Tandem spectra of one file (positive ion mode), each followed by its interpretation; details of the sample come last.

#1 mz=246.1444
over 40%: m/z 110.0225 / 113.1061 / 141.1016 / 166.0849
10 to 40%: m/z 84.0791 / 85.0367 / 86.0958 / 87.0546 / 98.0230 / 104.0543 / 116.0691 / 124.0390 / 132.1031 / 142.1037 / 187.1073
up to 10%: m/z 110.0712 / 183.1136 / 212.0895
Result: Tentatively Asn-Leu, CC(C)CC(NC(=O)C(N)CC(N)=O)C(=O)O or a related isomer (C10H19N3O4, [M+H]+). Class: Carboxylic acids and derivatives. Retention 32 s.
Assigned peaks: 86.0958 C5H12N+; 87.0546 C3H7N2O+; 98.0230 C4H4NO2+; 110.0225 C5H4NO2+; 110.0712 C5H8N3+; 113.1061 C6H13N2+; 116.0691 C5H10NO2+; 124.0390 C6H6NO2+; 141.1016 C7H13N2O+; 166.0849 C9H12NO2+; 187.1073 C8H15N2O3+
Candidates for C10H19N3O4 [M+H]+, with the chance of each: Asn-Leu, CC(C)CC(NC(=O)C(N)CC(N)=O)C(=O)O (0.64); Asparaginyl-Isoleucine, CCC(C)C(NC(=O)C(N)CC(N)=O)C(=O)O (0.04); something else (0.32)

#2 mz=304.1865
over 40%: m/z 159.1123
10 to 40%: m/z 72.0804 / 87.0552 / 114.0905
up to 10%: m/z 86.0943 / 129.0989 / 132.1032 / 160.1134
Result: Tentatively Ser-Val-Val, CC(C)C(NC(=O)C(NC(=O)C(N)CO)C(C)C)C(=O)O or a related isomer (C13H25N3O5, [M+H]+). Retention 47 s.
Assigned peaks: 72.0804 C4H10N+; 87.0552 C3H7N2O+; 114.0905 C6H12NO+; 159.1123 C7H15N2O2+
Candidates for C13H25N3O5 [M+H]+, with the chance of each: Ser-Val-Val, CC(C)C(NC(=O)C(NC(=O)C(N)CO)C(C)C)C(=O)O (0.64); something else (0.36)

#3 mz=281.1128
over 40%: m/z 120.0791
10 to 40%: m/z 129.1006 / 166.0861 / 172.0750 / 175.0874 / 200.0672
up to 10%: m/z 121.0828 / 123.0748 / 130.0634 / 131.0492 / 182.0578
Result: [M+H]+ of C13H16N2O5; probably Asp-Phe, NC(CC(=O)O)C(=O)NC(Cc1ccccc1)C(=O)O or a near isomer. Class: Carboxylic acids and derivatives. A better scan would help confirm this. Retention 55 s.
Assigned peaks: 120.0791 C8H10N+; 123.0748 C3H11N2O3+; 129.1006 C6H13N2O+; 130.0634 C9H8N+; 131.0492 C9H7O+; 166.0861 C9H12NO2+; 172.0750 C11H10NO+; 200.0672 C9H12O5+•
Candidates for C13H16N2O5 [M+H]+, with the chance of each: Asp-Phe, NC(CC(=O)O)C(=O)NC(Cc1ccccc1)C(=O)O (0.86); something else (0.14)

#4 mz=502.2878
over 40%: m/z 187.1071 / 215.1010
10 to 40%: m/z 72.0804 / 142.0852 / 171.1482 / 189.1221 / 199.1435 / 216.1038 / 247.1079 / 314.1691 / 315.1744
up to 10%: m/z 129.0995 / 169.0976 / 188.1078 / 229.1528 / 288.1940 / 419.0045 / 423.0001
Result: Fragments with one fitting formula: 171.1482 C9H19N2O+, 142.0852 C7H12NO2+, 72.0804 C4H10N+. No formula scored well. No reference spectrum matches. Retention 149 s.

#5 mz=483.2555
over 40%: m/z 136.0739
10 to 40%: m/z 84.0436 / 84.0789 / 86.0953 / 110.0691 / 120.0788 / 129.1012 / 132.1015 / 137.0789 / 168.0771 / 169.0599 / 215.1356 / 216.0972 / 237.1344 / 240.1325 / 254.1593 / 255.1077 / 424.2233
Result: Fragments with one fitting formula: 169.0599 C7H9N2O3+, 132.1015 C6H14NO2+, 86.0953 C5H12N+, 84.0436 C4H6NO+. No formula scored well. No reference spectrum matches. Retention 175 s.

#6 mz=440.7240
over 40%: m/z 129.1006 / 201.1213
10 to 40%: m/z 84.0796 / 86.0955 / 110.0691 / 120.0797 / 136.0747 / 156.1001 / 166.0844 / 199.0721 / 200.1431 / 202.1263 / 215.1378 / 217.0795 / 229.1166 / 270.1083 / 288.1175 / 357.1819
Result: Fragments with one fitting formula: 136.0747 C8H10NO+, 120.0797 C8H10N+, 86.0955 C5H12N+, 84.0796 C5H10N+. No formula scored well. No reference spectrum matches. Retention 180 s.

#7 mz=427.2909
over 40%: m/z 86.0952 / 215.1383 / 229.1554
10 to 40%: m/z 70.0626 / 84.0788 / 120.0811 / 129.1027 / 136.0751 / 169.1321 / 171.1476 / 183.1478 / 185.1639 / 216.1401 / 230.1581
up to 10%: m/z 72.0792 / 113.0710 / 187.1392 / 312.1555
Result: Ion C21H39N4O5+, likely [M+H]+ of C21H38N4O5; structure open. Retention 183 s.
Assigned peaks: 86.0952 C5H12N+; 113.0710 C5H9N2O+; 136.0751 C8H10NO+; 169.1321 C9H17N2O+; 171.1476 C9H19N2O+; 183.1478 C10H19N2O+; 185.1639 C10H21N2O+; 215.1383 C10H19N2O3+; 229.1554 C14H19N3+•
Candidates for C21H38N4O5 [M+H]+, with the chance of each: CCC(C)C(NC(=O)C(N)C(C)C)C(=O)N1CCCC1C(=O)NC(C(=O)O)C(C)C (in silico) (0.06); CC(C)CC(NC(=O)C(N)C(C)C)C(=O)N1CCCC1C(=O)NC(C(=O)O)C(C)C (0.06); something else (0.88)

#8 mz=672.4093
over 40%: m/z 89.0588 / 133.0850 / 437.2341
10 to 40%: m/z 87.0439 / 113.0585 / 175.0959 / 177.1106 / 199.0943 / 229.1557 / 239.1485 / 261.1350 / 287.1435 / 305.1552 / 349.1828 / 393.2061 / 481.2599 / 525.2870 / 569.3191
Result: Fragments with one fitting formula: 133.0850 C6H13O3+, 89.0588 C4H9O2+, 87.0439 C4H7O2+. Formula candidates: C36H59NNaO9+ 0.08. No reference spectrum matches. Retention 237 s.

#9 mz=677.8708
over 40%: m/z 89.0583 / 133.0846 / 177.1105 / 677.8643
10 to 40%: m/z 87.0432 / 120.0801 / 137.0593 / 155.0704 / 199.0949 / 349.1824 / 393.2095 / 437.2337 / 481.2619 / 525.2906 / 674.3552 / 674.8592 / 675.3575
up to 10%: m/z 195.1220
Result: Fragments with one fitting formula: 137.0593 C8H9O2+, 120.0801 C8H10N+, 87.0432 C4H7O2+. No formula scored well. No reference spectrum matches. Retention 237 s.

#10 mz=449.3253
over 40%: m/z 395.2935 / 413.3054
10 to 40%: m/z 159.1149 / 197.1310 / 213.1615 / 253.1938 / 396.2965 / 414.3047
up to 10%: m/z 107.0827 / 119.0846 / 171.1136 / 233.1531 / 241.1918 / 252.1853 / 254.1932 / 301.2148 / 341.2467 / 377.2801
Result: Best ion formula, uncertain: C27H45O5+. Another ion of the same compound would help confirm this. Retention 342 s.
Assigned peaks: 119.0846 C9H11+; 159.1149 C12H15+; 197.1310 C15H17+; 213.1615 C16H21+; 233.1531 C15H21O2+; 301.2148 C20H29O2+; 377.2801 C27H37O+; 395.2935 C27H39O2+

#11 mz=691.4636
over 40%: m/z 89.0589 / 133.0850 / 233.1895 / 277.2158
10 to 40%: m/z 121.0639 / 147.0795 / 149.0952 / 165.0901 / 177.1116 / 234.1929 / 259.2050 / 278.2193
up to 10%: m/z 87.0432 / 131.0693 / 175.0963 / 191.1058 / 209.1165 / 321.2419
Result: Composition C36H67O12+; not identified further. Retention 395 s.
Assigned peaks: 87.0432 C4H7O2+; 89.0589 C4H9O2+; 121.0639 C8H9O+; 131.0693 C6H11O3+; 133.0850 C6H13O3+; 147.0795 C10H11O+; 149.0952 C10H13O+; 165.0901 C10H13O2+; 175.0963 C8H15O4+; 177.1116 C8H17O4+; 191.1058 C12H15O2+; 209.1165 C12H17O3+; 233.1895 C16H25O+; 259.2050 C18H27O+

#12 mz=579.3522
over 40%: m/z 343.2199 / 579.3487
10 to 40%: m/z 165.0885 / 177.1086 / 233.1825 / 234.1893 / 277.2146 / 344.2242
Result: Best ion formula, uncertain: C30H52NaO9+. Another ion of the same compound would help confirm this. Retention 431 s.

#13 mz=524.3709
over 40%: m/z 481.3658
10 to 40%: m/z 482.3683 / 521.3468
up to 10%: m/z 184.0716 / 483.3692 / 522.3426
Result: Composition C26H55NO7P+; not identified further. A better scan would help confirm this. Retention 434 s.

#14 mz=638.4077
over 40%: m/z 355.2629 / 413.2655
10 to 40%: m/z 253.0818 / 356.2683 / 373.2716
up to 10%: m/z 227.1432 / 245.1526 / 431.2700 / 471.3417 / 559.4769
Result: Best ion formula, uncertain: C38H56NO7+. Another ion of the same compound would help confirm this. Retention 441 s.

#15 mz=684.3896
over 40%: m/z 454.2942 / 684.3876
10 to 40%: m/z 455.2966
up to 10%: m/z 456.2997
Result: Formula candidates: C42H54NO7+ 0.28. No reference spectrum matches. Retention 447 s.

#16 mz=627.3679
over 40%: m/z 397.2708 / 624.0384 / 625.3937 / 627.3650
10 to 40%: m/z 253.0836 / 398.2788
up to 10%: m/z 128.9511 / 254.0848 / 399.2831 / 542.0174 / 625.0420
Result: Best ion formula, uncertain: C38H52NaO6+. Retention 489 s.
Assigned peaks: 253.0836 C16H13O3+; 397.2708 C26H37O3+; 398.2788 C26H38O3+•; 627.3650 C38H52NaO6+ precursor

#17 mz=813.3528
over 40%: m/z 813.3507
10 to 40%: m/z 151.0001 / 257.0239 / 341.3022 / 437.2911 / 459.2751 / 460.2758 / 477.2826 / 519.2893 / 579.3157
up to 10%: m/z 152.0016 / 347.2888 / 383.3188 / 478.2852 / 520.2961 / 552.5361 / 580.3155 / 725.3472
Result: Tentatively CCCCCCCCCCCCCCCCCC(=O)OCC(COC(=O)C(OC(C)=O)C(OC(C)=O)C(=O)O)OC(=O)C(OC(C)=O)C(OC(C)=O)C(=O)O or a related isomer (C37H58O18, [M+Na]+). Retention 504 s.
Assigned peaks: 151.0001 C5H4NaO4+; 257.0239 C8H10NaO8+; 341.3022 C21H41O3+; 347.2888 C21H40NaO2+; 459.2751 C20H43O11+; 477.2826 C27H41O7+; 519.2893 C27H44NaO8+; 520.2961 C27H45NaO8+•; 580.3155 C29H49NaO10+•; 813.3507 C37H58NaO18+ precursor
Candidates for C37H58O18 [M+Na]+, with the chance of each: CCCCCCCCCCCCCCCCCC(=O)OCC(COC(=O)C(OC(C)=O)C(OC(C)=O)C(=O)O)OC(=O)C(OC(C)=O)C(OC(C)=O)C(=O)O (0.55); something else (0.45)

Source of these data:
Organism: Homo sapiens
MS platform: maXis
Preparation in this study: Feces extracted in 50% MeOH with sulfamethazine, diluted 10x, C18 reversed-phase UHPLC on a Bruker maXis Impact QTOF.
Sample: extract: 50% methanol; treatment: no buffer; material: feces; clinical group: HIV infection with opioid and methamphetamine addiction; method: C18 RP-UHPLC, Bruker maXis Impact
Title: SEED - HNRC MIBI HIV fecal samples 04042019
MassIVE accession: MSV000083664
